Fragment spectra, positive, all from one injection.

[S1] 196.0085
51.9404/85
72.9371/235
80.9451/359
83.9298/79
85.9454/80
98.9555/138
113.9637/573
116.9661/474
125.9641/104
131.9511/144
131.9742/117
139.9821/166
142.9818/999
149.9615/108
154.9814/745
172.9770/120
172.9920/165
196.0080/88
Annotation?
Likely inorganic or metal-containing ion. Retention 389 s.

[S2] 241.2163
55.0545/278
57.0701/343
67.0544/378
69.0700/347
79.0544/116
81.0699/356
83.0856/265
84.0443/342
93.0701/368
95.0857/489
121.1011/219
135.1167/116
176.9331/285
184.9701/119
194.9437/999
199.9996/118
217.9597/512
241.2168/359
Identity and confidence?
Likely formula C15H28O2 ([M+H]+, ion C15H29O2+). Retention 389 s.
Annotated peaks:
- m/z 241.2168 precursor
- m/z 121.1011 C9H13+
- m/z 95.0857 C7H11+
- m/z 93.0701 C7H9+
- m/z 83.0856 C6H11+
- m/z 81.0699 C6H9+
- m/z 79.0544 C6H7+
- m/z 69.0700 C5H9+
- m/z 67.0544 C5H7+
- m/z 57.0701 C4H9+
- m/z 55.0545 C4H7+

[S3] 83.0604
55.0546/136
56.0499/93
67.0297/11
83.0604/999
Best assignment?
Likely formula C4H6N2 ([M+H]+, ion C4H7N2+). Retention 389 s.

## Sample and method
Organism: Mus musculus
Instrument: Q Exactive
Study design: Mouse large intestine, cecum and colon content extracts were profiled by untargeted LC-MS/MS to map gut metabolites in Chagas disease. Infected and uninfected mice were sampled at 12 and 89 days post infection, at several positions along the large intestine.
Health: healthy
Setting: 2.5 cm from anus
Time: 89 days post infection
Treatment: uninfected control
Method: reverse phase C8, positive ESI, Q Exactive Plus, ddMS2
Material: large intestine tissue
Project: Mice GIMap Large-Intestine Positive
